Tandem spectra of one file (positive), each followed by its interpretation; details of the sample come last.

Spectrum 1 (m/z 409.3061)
84.045;92[C4H6NO+] 95.086;62[C7H11+] 101.071;33 129.067;176[C5H9N2O2+] 130.050;999[C5H8NO3+] 131.052;56 147.076;362[C5H11N2O3+] 263.235;34
351.184;87 369.196;67
Assignment: Tentatively the lipid FA 18:2 amide of glutamine (C23H40N2O4, [M+H]+). Observed at 7.2 min.

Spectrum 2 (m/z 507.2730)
95.086;66[C7H11+] 98.985;146[H4O4P+] 109.100;53 121.101;70[C9H13+] 135.117;58[C10H15+] 155.010;183[C3H8O5P+] 173.021;109[C3H10O6P+] 261.221;85[C18H29O+]
335.259;999[C21H35O3+] 336.261;233
Assignment: Likely the lipid LPG 18:3 (C24H43O9P, [M+H]+). Observed at 6.6 min.

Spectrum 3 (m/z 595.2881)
98.984;51[H4O4P+] 121.101;49[C9H13+] 135.117;42[C10H15+] 155.010;119[C3H8O5P+] 173.021;54[C3H10O6P+] 261.037;49[C6H14O9P+] 261.222;83[C18H29O+] 335.075;46
335.259;999[C21H35O3+] 336.262;244
Assignment: Likely the lipid LPI 18:3 (C27H47O12P, [M+H]+). Observed at 6.3 min.

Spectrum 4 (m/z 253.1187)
79.053;13 84.044;101[C4H6NO+] 95.049;17 105.040;13 107.049;999[C7H7O+] 108.051;80 130.050;271[C5H8NO3+] 131.052;17
147.078;27 153.055;17
Assignment: Tentatively NC(CCC(=O)NCc1ccccc1O)C(=O)O or a related isomer (C12H16N2O4, [M+H]+). Likely class: Carboxylic acids and derivatives. Observed at 0.5 min.
Structure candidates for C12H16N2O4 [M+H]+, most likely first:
- 0.30 NC(CCC(=O)NCc1ccc(O)cc1)C(=O)O
- 0.07 NC(CCC(=O)NCc1ccccc1O)C(=O)O
- 0.63 none of these

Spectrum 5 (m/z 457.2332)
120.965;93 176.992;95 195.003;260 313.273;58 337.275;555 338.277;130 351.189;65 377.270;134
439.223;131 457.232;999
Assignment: The ion is C21H39NaO7P+. Observed at 7.2 min.

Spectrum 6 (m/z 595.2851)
176.992;116[C3H7NaO5P+] 203.053;86[C6H12NaO6+] 265.008;272[C6H11NaO8P+] 283.018;630[C6H13NaO9P+] 313.274;653[C19H37O3+] 314.278;189 357.054;86 415.222;469[C19H37NaO6P+]
433.231;214[C19H39NaO7P+] 595.285;999[precursor]
Assignment: Likely the lipid LPI 16:0 (C25H49O12P, [M+Na]+). Observed at 6.8 min.

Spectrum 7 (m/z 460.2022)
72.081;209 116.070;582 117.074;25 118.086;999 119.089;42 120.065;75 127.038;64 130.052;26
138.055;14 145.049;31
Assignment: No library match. Formula candidates: C17H34NO13+, score 0.69. By mass alone: 118.086 C5H12NO2+, 116.070 C5H10NO2+, 72.081 C4H10N+. Observed at 0.3 min.

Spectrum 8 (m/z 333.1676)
164.071;75[C9H10NO2+] 245.092;266[C13H13N2O3+ (C2H8N4 lost)] 259.119;672[C13H15N4O2+ (C2H6N2O lost)] 260.124;149 284.117;139 291.146;999[C14H19N4O3+ (CH2N2 lost)] 292.148;166 302.125;443[C14H16N5O3+ (CH5N lost)]
303.129;65 333.164;106[precursor]
Assignment: Likely formula C15H20N6O3 ([M+H]+, ion C15H21N6O3+). Observed at 3.6 min.

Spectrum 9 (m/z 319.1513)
132.045;91[C8H6NO+] 151.062;61[C6H7N4O+] 231.078;271 233.139;109[C12H17N4O+ (C2H2N2O2 lost)] 259.119;396[C13H15N4O2+ (CH4N2O lost)] 277.130;999[C13H17N4O3+ (CH2N2 lost)] 278.130;142 284.114;136[C14H14N5O2+ (H2O + NH3 lost)]
302.126;344 319.150;130[precursor]
Assignment: Ion formula probably C14H19N6O3+. Observed at 2.1 min.

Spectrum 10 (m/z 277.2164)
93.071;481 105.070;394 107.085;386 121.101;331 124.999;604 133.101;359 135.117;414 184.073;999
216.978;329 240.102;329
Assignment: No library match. Formula: undetermined. By mass alone: 135.117 C10H15+, 133.101 C10H13+, 121.101 C9H13+, 107.085 C8H11+, 105.070 C8H9+. Observed at 6.7 min.

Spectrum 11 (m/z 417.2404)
81.070;121[C6H9+] 95.086;216[C7H11+] 98.984;315[H4O4P+] 109.100;127 119.086;103[C9H11+] 137.131;101 147.116;175[C11H15+] 155.010;999[C3H8O5P+]
245.229;116 263.237;250[C18H31O+]
Assignment: Ion formula probably C21H38O6P+. Another ion of the same compound would help confirm this. Observed at 7.2 min.

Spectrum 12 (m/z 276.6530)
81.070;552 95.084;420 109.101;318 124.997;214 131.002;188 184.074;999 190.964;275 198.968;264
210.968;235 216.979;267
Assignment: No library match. Formula: undetermined. Observed at 7.0 min.

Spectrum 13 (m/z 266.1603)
85.028;30 104.107;999[C5H14NO+] 105.105;37 122.071;119 127.040;36 144.048;58 155.017;39 161.029;60
173.030;110 266.159;783[precursor]
Assignment: Likely formula C11H24NO6 ([M]+, ion C11H24NO6+). Observed at 0.2 min.
Structure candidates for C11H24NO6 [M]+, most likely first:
- 0.52 C[N+](C)(C)CCOC1OC(CO)C(O)C(O)C1O
- 0.07 C[N+](C)(C)CCOCC1OC(O)C(O)C(O)C1O
- 0.03 C[N+](C)(C)CCOC1(CO)OC(CO)C(O)C1O (in silico)
- 0.38 none of these

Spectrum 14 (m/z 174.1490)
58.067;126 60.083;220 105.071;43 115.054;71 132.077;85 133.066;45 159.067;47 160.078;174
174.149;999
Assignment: The ion is C9H20NO2+. Observed at 0.4 min.

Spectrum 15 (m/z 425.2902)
81.070;297[C6H9+] 95.085;378[C7H11+] 97.029;295[C5H5O2+] 109.101;310[C8H13+] 121.101;268[C9H13+] 123.117;291[C9H15+] 133.102;266[C10H13+] 175.148;275[C13H19+]
245.227;253[C18H29+] 263.238;999
Assignment: The ion is C24H41O6+. Observed at 7.0 min.

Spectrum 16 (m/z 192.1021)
106.065;51[C7H8N+ (C4H6O2 lost)] 107.073;79[C7H9N+•] 108.079;230 134.061;283 135.041;39 149.083;296[C9H11NO+•] 150.092;371[C9H12NO+ (C2H2O lost)] 174.089;42
181.072;50 192.102;999[precursor]
Assignment: The ion is C11H14NO2+. A better scan would help confirm this. Observed at 2.8 min.

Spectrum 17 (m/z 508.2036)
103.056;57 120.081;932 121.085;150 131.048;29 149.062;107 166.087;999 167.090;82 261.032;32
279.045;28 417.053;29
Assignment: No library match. Formula: undetermined. By mass alone: 166.087 C9H12NO2+, 120.081 C8H10N+. Possible markers: 120.081 (phenylalanine immonium). Observed at 0.5 min.

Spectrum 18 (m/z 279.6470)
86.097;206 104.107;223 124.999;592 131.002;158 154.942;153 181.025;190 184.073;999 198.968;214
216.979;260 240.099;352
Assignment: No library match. Formula: undetermined. Observed at 6.7 min.

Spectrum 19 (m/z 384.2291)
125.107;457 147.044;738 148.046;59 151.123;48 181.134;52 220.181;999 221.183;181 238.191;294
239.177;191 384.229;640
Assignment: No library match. Formula candidates: C22H30N3O3+, score 0.40. By mass alone: 125.107 C7H13N2+. Observed at 3.5 min.

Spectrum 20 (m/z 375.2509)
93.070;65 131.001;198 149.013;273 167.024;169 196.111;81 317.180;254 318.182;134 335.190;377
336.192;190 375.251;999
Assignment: The ion is C21H36NaO4+. Another ion of the same compound would help confirm this. Much of the strong signal is not assigned to this ion. Observed at 7.8 min.

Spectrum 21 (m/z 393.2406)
85.101;35 95.085;113[C7H11+] 98.984;411[H4O4P+] 109.100;69[C8H13+] 116.996;34 123.120;19 155.010;999[C3H8O5P+] 156.014;56
157.014;21 239.234;26
Assignment: The ion is C19H38O6P+. Likely class: Glycerophospholipids. Observed at 7.4 min.

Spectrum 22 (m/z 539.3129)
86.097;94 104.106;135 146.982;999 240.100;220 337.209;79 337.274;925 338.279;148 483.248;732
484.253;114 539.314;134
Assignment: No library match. Formula: undetermined. Mass differences fit C4H8 to 483.248. By mass alone: 104.106 C5H14NO+, 86.097 C5H12N+. Observed at 6.7 min.

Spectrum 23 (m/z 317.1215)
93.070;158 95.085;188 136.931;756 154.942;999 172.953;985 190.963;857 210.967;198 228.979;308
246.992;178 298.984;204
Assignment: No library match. Formula: undetermined. By mass alone: 95.085 C7H11+, 93.070 C7H9+. Observed at 6.2 min.

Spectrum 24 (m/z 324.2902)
81.070;479[C6H9+] 93.070;472[C7H9+] 95.086;966[C7H11+] 107.085;232[C8H11+] 109.101;620[C8H13+] 121.102;284[C9H13+] 123.117;271[C9H15+] 147.116;289
306.279;999[C20H36NO+ (H2O lost)] 307.266;364
Assignment: Likely formula C20H37NO2 ([M+H]+, ion C20H38NO2+). Observed at 7.7 min.

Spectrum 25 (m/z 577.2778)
98.984;156[H4O4P+] 107.086;121[C8H11+] 121.102;145[C9H13+] 135.116;154[C10H15+] 155.010;999[C3H8O5P+] 243.211;100[C18H27+] 261.222;577[C18H29O+] 317.062;96[C9H18O10P+]
335.260;340 336.262;106
Assignment: Ion formula probably C27H46O11P+. Observed at 6.3 min.

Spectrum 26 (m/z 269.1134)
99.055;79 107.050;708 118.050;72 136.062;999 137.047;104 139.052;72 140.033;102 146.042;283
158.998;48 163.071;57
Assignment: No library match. Formula: undetermined. By mass alone: 136.062 C5H6N5+, 118.050 C4H8NO3+. Possible markers: 136.062 (protonated adenine). Observed at 0.5 min.

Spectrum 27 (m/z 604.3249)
130.048;81 161.132;210[C12H17+] 162.022;460[C5H8NO3S+] 179.049;999 179.143;179[C12H19O+] 233.059;351 277.216;107[C18H29O2+] 308.091;768
309.095;100 370.239;85
Assignment: Ion formula probably C28H50N3O9S+. Likely class: Carboxylic acids and derivatives. Observed at 5.3 min.

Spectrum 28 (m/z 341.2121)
207.102;65[C12H15O3+] 219.101;999[C13H15O3+] 220.105;158 233.118;135[C14H17O3+] 261.147;143 273.149;104 283.264;260 284.267;57
285.150;134 341.211;594[precursor]
Assignment: Ion formula probably C22H29O3+. Another ion of the same compound would help confirm this. Observed at 7.7 min.

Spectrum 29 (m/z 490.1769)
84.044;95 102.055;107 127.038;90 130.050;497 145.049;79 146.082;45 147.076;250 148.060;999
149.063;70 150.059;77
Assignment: Probably not a sample metabolite as such: magnesium adduct ion, MgC17H30N4O11+. Observed at 0.3 min.

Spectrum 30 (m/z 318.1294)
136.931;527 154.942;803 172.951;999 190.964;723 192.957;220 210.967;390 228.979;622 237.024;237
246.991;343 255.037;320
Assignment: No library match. Formula: undetermined. Observed at 6.6 min.

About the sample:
Source given for the study: food metagenome
MS platform: maXis
Preparation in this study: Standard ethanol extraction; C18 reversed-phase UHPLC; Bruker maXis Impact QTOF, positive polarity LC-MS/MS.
Material: hemp seed
Extract: ethanol
Method: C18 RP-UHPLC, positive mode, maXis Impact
Title: GFOP - Food - Plate11 grain nut
Keywords: Global FoodOmics, GFOP, food, grain, nut, metabolome
